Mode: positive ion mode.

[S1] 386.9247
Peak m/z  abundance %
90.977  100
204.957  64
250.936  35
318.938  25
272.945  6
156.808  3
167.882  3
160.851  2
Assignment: Likely inorganic or metal-containing ion. Elutes at 0.7 min.

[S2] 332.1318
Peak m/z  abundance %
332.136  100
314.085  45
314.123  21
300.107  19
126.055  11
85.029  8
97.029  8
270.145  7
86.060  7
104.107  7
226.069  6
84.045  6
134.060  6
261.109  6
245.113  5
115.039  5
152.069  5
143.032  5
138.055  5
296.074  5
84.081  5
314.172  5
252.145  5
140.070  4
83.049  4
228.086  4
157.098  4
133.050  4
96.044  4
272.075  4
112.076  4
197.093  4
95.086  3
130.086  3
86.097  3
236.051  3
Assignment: Mass differences fit CH4O to 300.107, C6H12O6 to 152.069. Low-mass fragments fit 140.070 C7H10NO2+, 138.055 C7H8NO2+, 134.060 C8H8NO+, 133.050 C5H9O4+, 126.055 C6H8NO2+, 112.076 C6H10NO+, 104.107 C5H14NO+, 97.029 C5H5O2+, 96.044 C5H6NO+, 95.086 C7H11+, 86.097 C5H12N+, 86.060 C4H8NO+, 85.029 C4H5O2+, 84.081 C5H10N+, 84.045 C4H6NO+, 83.049 C5H7O+. Elutes at 0.8 min.

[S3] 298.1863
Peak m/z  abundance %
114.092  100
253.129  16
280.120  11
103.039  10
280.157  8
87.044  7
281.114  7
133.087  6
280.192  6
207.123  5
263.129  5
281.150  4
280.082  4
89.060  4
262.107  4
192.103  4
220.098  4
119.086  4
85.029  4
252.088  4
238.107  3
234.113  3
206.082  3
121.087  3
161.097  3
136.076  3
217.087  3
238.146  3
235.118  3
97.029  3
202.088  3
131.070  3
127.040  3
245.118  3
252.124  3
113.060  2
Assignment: Composition C12H28NO7+; not identified further. This scan alone may not settle the call. Elutes at 3.1 min.
Annotated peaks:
  87.044 C4H7O2+
  103.039 C4H7O3+ loss of C8H21NO4
  133.087 C6H13O3+ loss of C6H15NO4
  207.123 C9H19O5+ loss of C3H9NO2
  253.129 C10H21O7+ loss of C2H7N

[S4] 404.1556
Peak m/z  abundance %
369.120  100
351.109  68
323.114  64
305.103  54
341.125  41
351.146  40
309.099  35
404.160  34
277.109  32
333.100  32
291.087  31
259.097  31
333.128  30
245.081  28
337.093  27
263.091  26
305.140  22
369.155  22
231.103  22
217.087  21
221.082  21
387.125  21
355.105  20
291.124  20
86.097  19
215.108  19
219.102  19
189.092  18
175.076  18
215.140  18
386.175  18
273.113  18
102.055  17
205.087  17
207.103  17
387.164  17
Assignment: Ion C17H26NO10+, likely [M+NH4]+ of C17H22O10; structure open. Elutes at 4.0 min.
Annotated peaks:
  175.076 C11H11O2+
  189.092 C12H13O2+
  205.087 C12H13O3+ loss of C5H13NO7
  207.103 C12H15O3+ loss of C5H11NO7
  215.108 C14H15O2+ loss of C3H11NO8
  217.087 C13H13O3+ loss of C4H13NO7
  219.102 C13H15O3+ loss of C4H11NO7
  221.082 C12H13O4+ loss of C5H13NO6
  245.081 C14H13O4+ loss of C3H13NO6
  259.097 C15H15O4+ loss of C2H11NO6
  263.091 C14H15O5+ loss of C3H11NO5
  273.113 C16H17O4+ loss of CH9NO6
  291.087 C15H15O6+ loss of C2H11NO4
  291.124 C16H19O5+ loss of CH7NO5
  323.114 C16H19O7+ loss of CH7NO3
  337.093 C16H17O8+ loss of CH9NO2
  351.109 C17H19O8+ loss of 2 H2O + NH3
  404.160 precursor

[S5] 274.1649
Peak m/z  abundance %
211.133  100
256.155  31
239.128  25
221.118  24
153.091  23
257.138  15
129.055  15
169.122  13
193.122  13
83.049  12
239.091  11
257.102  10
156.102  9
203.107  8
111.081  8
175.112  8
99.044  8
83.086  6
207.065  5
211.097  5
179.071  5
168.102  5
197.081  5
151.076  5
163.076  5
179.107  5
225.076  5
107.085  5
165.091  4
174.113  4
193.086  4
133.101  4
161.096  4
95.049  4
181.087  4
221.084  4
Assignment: Best ion formula, uncertain: C13H24NO5+. This spectrum alone may not be enough to confirm it. Elutes at 4.9 min.
Annotated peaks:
  83.049 C5H7O+ loss of C8H17NO4
  83.086 C6H11+ loss of C7H13NO5
  99.044 C5H7O2+ loss of C8H17NO3
  107.085 C8H11+ loss of C5H13NO5
  111.081 C7H11O+ loss of C6H13NO4
  129.055 C6H9O3+ loss of C7H15NO2
  133.101 C10H13+ loss of C3H11NO5
  153.091 C9H13O2+ loss of C4H11NO3
  156.102 C8H14NO2+ loss of C5H10O3
  163.076 C10H11O2+ loss of C3H13NO3
  165.091 C10H13O2+ loss of C3H11NO3
  168.102 C9H14NO2+ loss of C4H10O3
  169.122 C10H17O2+ loss of C3H7NO3
  174.113 C8H16NO3+ loss of C5H8O2
  175.112 C12H15O+ loss of CH9NO4
  179.071 C10H11O3+ loss of C3H13NO2
  179.107 C11H15O2+ loss of C2H9NO3
  193.086 C11H13O3+ loss of C2H11NO2
  193.122 C12H17O2+ loss of CH7NO3
  197.081 C10H13O4+ loss of C3H11NO
  203.107 C13H15O2+ loss of H9NO3
  211.097 C11H15O4+ loss of C2H9NO
  211.133 C12H19O3+ loss of CH5NO2
  221.118 C13H17O3+ loss of 2 H2O + NH3
  239.128 C13H19O4+ loss of H2O + NH3
  256.155 C13H22NO4+ loss of H2O
  257.138 C13H21O5+ loss of NH3

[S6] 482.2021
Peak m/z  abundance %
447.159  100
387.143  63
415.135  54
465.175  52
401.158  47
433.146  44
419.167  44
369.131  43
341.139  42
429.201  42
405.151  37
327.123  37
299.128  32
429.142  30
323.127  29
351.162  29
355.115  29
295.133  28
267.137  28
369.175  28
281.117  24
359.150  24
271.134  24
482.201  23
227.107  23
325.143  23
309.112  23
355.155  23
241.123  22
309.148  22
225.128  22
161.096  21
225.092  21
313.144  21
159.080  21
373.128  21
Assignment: Composition C23H32NO10+; not identified further. Elutes at 6.3 min.

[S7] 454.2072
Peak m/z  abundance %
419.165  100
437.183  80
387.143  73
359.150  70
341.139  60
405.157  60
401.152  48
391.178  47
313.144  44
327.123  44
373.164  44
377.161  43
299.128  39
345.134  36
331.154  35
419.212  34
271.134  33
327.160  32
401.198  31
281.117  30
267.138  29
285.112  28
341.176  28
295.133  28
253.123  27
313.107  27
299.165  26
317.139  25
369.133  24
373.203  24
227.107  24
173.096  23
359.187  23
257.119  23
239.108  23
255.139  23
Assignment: Ion C22H32NO9+, likely [M+NH4]+ of C22H28O9; structure open. Elutes at 6.8 min.
Annotated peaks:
  173.096 C12H13O+
  227.107 C15H15O2+
  239.108 C16H15O2+
  255.139 C17H19O2+ loss of C5H13NO7
  271.134 C17H19O3+ loss of C5H13NO6
  295.133 C19H19O3+ loss of C3H13NO6
  299.165 C19H23O3+ loss of C3H9NO6
  313.144 C19H21O4+ loss of C3H11NO5
  317.139 C18H21O5+ loss of C4H11NO4
  327.123 C19H19O5+ loss of C3H13NO4
  327.160 C20H23O4+ loss of C2H9NO5
  331.154 C19H23O5+ loss of C3H9NO4
  341.139 C20H21O5+ loss of C2H11NO4
  341.176 C21H25O4+ loss of CH7NO5
  345.134 C19H21O6+ loss of C3H11NO3
  359.150 C20H23O6+ loss of C2H9NO3
  359.187 C21H27O5+ loss of CH5NO4
  369.133 C21H21O6+ loss of CH11NO3
  373.164 C21H25O6+ loss of CH7NO3
  377.161 C20H25O7+ loss of C2H7NO2

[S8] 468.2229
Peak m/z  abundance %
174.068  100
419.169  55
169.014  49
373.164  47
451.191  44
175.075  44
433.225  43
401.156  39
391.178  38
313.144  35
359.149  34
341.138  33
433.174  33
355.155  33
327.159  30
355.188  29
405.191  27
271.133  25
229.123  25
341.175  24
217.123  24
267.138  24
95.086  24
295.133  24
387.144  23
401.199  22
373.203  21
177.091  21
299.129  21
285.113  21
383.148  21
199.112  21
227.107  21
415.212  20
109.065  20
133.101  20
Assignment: Best ion formula, uncertain: C23H34NO9+. Elutes at 7.8 min.
Annotated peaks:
  95.086 C7H11+
  109.065 C7H9O+
  133.101 C10H13+
  169.014 C7H5O5+
  174.068 C11H10O2+•
  175.075 C11H11O2+
  177.091 C11H13O2+
  199.112 C14H15O+
  217.123 C14H17O2+
  227.107 C15H15O2+
  229.123 C15H17O2+
  271.133 C17H19O3+ loss of C6H15NO6
  327.159 C20H23O4+ loss of C3H11NO5
  341.175 C21H25O4+ loss of C2H9NO5
  355.155 C21H23O5+ loss of C2H11NO4
  359.149 C20H23O6+ loss of C3H11NO3
  373.164 C21H25O6+ loss of C2H9NO3
  383.148 C22H23O6+ loss of CH11NO3
  387.144 C21H23O7+ loss of C2H11NO2
  405.191 C22H29O7+ loss of CH5NO2

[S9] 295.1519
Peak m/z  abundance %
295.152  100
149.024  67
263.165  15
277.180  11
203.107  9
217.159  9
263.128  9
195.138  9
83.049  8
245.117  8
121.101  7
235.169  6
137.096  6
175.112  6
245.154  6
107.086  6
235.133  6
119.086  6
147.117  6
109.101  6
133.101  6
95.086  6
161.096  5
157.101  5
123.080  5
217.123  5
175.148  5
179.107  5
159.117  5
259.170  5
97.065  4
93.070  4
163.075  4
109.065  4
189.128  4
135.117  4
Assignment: Composition C14H24NaO5+; not identified further. This ion alone may not settle the call. Elutes at 8.6 min.

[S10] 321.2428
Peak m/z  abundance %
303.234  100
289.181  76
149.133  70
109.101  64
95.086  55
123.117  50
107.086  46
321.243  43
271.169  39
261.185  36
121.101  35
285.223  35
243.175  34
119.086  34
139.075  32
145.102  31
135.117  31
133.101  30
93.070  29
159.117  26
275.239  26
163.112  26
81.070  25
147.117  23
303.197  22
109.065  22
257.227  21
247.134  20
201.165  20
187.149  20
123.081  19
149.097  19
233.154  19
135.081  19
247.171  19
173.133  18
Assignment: Composition C20H33O3+; not identified further. Elutes at 9.8 min.
Annotated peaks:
  81.070 C6H9+
  93.070 C7H9+
  95.086 C7H11+
  107.086 C8H11+
  109.065 C7H9O+
  109.101 C8H13+
  119.086 C9H11+
  121.101 C9H13+
  123.081 C8H11O+ loss of C12H22O2
  123.117 C9H15+ loss of C11H18O3
  133.101 C10H13+ loss of C10H20O3
  135.081 C9H11O+ loss of C11H22O2
  135.117 C10H15+ loss of C10H18O3
  139.075 C8H11O2+ loss of C12H22O
  145.102 C11H13+ loss of C9H20O3
  147.117 C11H15+ loss of C9H18O3
  149.097 C10H13O+ loss of C10H20O2
  149.133 C11H17+ loss of C9H16O3
  159.117 C12H15+ loss of C8H18O3
  163.112 C11H15O+ loss of C9H18O2
  173.133 C13H17+ loss of C7H16O3
  187.149 C14H19+ loss of C6H14O3
  201.165 C15H21+ loss of C5H12O3
  233.154 C15H21O2+ loss of C5H12O
  243.175 C17H23O+ loss of C3H10O2
  257.227 C19H29+ loss of CH2O2 + H2O
  261.185 C17H25O2+ loss of C3H8O
  321.243 precursor

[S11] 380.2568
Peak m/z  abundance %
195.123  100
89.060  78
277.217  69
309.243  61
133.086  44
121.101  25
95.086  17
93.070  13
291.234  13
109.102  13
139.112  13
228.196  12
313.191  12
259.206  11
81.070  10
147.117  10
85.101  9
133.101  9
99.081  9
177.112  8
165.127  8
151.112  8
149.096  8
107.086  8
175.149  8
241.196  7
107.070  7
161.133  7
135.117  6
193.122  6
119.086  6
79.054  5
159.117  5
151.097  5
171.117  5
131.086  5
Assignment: Low-mass fragments fit 171.117 C13H15+, 165.127 C11H17O+, 161.133 C12H17+, 159.117 C12H15+, 151.112 C10H15O+, 151.097 C6H15O4+, 149.096 C10H13O+, 147.117 C11H15+, 139.112 C9H15O+, 135.117 C10H15+, 133.101 C10H13+, 133.086 C6H13O3+, 131.086 C10H11+, 121.101 C9H13+, 119.086 C9H11+, 109.102 C8H13+, 107.086 C8H11+, 107.070 C4H11O3+, 99.081 C6H11O+, 95.086 C7H11+, 93.070 C7H9+, 89.060 C4H9O2+, 85.101 C6H13+, 81.070 C6H9+, 79.054 C6H7+. Ranked ion formulas (unconfirmed): C18H39NO5P+, score 0.37. Elutes at 10.5 min.

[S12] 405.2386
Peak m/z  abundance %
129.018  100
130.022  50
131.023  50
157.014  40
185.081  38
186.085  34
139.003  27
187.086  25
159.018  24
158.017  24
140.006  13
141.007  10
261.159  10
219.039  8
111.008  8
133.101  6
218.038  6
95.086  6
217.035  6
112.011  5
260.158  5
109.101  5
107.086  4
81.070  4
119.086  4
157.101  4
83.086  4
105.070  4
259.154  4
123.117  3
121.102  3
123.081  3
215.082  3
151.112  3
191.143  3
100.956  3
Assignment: Low-mass fragments fit 157.014 C6H5O5+, 133.101 C10H13+, 129.018 C5H5O4+, 111.008 C5H3O3+, 95.086 C7H11+. Elutes at 10.6 min.

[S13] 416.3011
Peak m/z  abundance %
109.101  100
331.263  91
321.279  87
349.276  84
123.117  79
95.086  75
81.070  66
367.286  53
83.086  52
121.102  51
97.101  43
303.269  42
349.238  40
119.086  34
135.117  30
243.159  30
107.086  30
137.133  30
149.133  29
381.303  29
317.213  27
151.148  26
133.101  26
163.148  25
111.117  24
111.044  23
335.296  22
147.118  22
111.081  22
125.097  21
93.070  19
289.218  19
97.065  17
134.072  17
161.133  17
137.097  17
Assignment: Best ion formula, uncertain: C22H42NO6+. Elutes at 10.6 min.
Annotated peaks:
  81.070 C6H9+
  83.086 C6H11+
  93.070 C7H9+
  95.086 C7H11+
  97.065 C6H9O+
  97.101 C7H13+
  107.086 C8H11+
  109.101 C8H13+
  111.044 C6H7O2+
  111.081 C7H11O+
  111.117 C8H15+
  119.086 C9H11+
  121.102 C9H13+
  123.117 C9H15+
  125.097 C8H13O+
  133.101 C10H13+
  135.117 C10H15+
  137.097 C9H13O+
  137.133 C10H17+
  147.118 C11H15+
  149.133 C11H17+
  151.148 C11H19+
  161.133 C12H17+
  163.148 C12H19+
  243.159 C13H23O4+ loss of C9H19NO2
  303.269 C21H35O+ loss of CH7NO5
  321.279 C21H37O2+ loss of CH5NO4
  349.238 C21H33O4+ loss of CH9NO2

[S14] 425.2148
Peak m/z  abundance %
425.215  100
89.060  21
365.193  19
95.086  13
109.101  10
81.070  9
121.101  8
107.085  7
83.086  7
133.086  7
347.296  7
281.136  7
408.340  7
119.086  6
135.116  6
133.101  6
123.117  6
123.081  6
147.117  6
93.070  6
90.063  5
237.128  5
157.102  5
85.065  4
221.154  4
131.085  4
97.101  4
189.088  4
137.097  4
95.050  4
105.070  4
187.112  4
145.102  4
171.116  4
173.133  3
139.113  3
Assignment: Best ion formula, uncertain: C20H34NaO8+. Elutes at 10.6 min.
Annotated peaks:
  81.070 C6H9+
  83.086 C6H11+
  85.065 C5H9O+
  89.060 C4H9O2+
  93.070 C7H9+
  95.050 C6H7O+
  95.086 C7H11+
  97.101 C7H13+
  105.070 C8H9+
  107.085 C8H11+
  109.101 C8H13+
  119.086 C9H11+
  121.101 C9H13+
  123.081 C8H11O+
  123.117 C9H15+
  131.085 C10H11+
  133.086 C6H13O3+
  133.101 C10H13+
  135.116 C10H15+
  137.097 C9H13O+
  139.113 C9H15O+
  147.117 C11H15+
  157.102 C12H13+
  171.116 C13H15+
  173.133 C13H17+
  187.112 C13H15O+
  189.088 C10H14NaO2+
  221.154 C14H21O2+
  237.128 C17H17O+ loss of C3H17NaO7
  281.136 C13H22NaO5+ loss of C7H12O3
  365.193 C18H30NaO6+ loss of C2H4O2
  425.215 precursor

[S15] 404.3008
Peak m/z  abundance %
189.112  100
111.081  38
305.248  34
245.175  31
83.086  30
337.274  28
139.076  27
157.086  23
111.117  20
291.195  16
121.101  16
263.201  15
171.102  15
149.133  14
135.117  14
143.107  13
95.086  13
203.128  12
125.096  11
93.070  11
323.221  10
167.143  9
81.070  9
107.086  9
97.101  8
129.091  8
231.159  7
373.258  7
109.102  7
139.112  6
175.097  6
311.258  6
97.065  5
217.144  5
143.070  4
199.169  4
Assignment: Ion C21H42NO6+, likely [M+NH4]+ of C21H38O6; structure open. Elutes at 10.7 min.
Annotated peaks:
  81.070 C6H9+
  83.086 C6H11+
  93.070 C7H9+
  95.086 C7H11+
  97.065 C6H9O+
  97.101 C7H13+
  107.086 C8H11+
  109.102 C8H13+
  111.081 C7H11O+
  111.117 C8H15+
  121.101 C9H13+
  125.096 C8H13O+
  129.091 C7H13O2+
  135.117 C10H15+
  139.076 C8H11O2+
  139.112 C9H15O+
  143.070 C7H11O3+
  143.107 C8H15O2+
  149.133 C11H17+
  157.086 C8H13O3+
  167.143 C11H19O+
  171.102 C9H15O3+
  175.097 C8H15O4+
  189.112 C9H17O4+
  199.169 C12H23O2+
  203.128 C10H19O4+
  217.144 C11H21O4+ loss of C10H21NO2
  231.159 C12H23O4+ loss of C9H19NO2
  245.175 C13H25O4+ loss of C8H17NO2
  291.195 C18H27O3+ loss of C3H15NO3
  305.248 C20H33O2+ loss of CH9NO4
  311.258 C19H35O3+ loss of C2H7NO3
  373.258 C20H37O6+ loss of CH5N

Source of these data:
Source given for the study: environmental samples
Sample metadata: method: laboratory 1; extract: PPL solid-phase extraction; material: marine dissolved organic matter, PPL extract
Data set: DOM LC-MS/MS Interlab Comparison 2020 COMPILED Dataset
